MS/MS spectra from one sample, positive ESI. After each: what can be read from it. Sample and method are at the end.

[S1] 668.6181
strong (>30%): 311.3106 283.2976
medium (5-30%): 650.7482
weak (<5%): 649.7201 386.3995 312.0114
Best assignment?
Composition C41H82NO5+; not identified further. This scan alone may not settle the call. Observed at 1432 s.

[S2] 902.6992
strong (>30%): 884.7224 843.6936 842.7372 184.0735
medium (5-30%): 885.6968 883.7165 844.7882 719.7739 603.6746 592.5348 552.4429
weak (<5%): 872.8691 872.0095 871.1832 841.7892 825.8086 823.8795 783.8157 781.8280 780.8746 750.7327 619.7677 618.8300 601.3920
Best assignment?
Likely the lipid PC O-46:7 (C54H96NO7P, [M+H]+). Observed at 1428 s.

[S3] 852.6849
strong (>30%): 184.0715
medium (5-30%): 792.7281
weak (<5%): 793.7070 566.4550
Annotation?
Ion formula probably C50H95NO7P+. Observed at 1439 s.

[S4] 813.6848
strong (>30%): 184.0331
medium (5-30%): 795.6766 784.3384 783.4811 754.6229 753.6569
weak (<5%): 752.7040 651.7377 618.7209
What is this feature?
Ion formula probably C47H94N2O6P+. This scan alone may not settle the call. Much of the strong signal is not assigned to this ion. Observed at 1426 s.

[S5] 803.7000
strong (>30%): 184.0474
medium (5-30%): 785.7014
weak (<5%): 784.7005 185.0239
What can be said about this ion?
Composition C46H96N2O6P+; not identified further. This scan alone may not settle the call. Observed at 1449 s.

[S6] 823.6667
strong (>30%): 764.5952 [C43H84NNaO6P+ loss of C3H9N] 641.6052 640.6017
medium (5-30%): 765.5974 146.9822 [C2H5NaO4P+]
weak (<5%): 823.6694 [C46H93N2NaO6P+ (precursor)] 618.6196 600.6090
Identity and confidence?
C46H93N2NaO6P+; most likely C46H93N2O6P as [M+Na]+. No structure assigned. Class: Sphingolipids. Observed at 1425 s.

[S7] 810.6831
strong (>30%): 810.6859 [C48H92NO8+ (precursor)] 792.7014 751.6318 [C45H85NO7+•] 750.6404 [C46H86O7+•]
medium (5-30%): 793.5684 752.6650 669.6138 648.6514 630.6501 184.0934
weak (<5%): 780.3265 627.6191 626.7013 537.5555
Annotation?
Tentatively the lipid HexCer 42:2;O2 (C48H91NO8, [M+H]+). This scan alone may not settle the call. Observed at 1417 s.

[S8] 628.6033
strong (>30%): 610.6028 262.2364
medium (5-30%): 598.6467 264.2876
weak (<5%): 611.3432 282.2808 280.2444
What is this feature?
Likely inorganic or metal-containing ion. This scan alone may not settle the call. Observed at 1421 s.

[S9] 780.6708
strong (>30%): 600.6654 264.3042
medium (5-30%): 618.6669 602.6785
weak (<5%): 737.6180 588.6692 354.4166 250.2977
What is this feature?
Composition C47H90NO7+; not identified further. This scan alone may not settle the call. Observed at 1441 s.

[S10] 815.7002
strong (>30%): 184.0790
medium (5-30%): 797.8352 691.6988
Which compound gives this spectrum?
Composition C47H96N2O6P+; not identified further. Much of the strong signal is not assigned to this ion. Observed at 1444 s.

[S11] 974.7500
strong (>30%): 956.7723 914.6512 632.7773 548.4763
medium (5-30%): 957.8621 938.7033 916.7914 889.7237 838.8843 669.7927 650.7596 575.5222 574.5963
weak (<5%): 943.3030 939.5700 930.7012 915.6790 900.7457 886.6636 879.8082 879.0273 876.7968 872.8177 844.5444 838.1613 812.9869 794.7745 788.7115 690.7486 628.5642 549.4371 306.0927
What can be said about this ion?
Ion formula probably C54H104NO13+. This scan alone may not settle the call. Observed at 1445 s.

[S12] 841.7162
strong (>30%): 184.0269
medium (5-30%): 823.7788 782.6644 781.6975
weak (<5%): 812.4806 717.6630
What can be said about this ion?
Composition C49H98N2O6P+; not identified further. This scan alone may not settle the call. Observed at 1451 s.

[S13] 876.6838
strong (>30%): 184.0363 [C4H11NO5P+]
medium (5-30%): 526.3560
weak (<5%): 817.7503 816.6847 590.5955
What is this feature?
C52H95NO7P+; most likely C52H94NO7P as [M+H]+. No structure assigned. This scan alone may not settle the call. Observed at 1427 s.

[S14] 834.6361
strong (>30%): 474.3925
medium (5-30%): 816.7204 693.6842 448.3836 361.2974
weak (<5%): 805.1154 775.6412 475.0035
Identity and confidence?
Ion formula probably C49H89NO7P+. Observed at 1446 s.

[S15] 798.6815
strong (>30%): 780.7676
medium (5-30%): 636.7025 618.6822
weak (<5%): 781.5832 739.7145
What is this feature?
Composition C47H92NO8+; not identified further. This scan alone may not settle the call. Much of the strong signal is not assigned to this ion. Observed at 1442 s.

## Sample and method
Organism or sample type: Homo sapiens
Acquired on: LTQ Velos ETD
Sample: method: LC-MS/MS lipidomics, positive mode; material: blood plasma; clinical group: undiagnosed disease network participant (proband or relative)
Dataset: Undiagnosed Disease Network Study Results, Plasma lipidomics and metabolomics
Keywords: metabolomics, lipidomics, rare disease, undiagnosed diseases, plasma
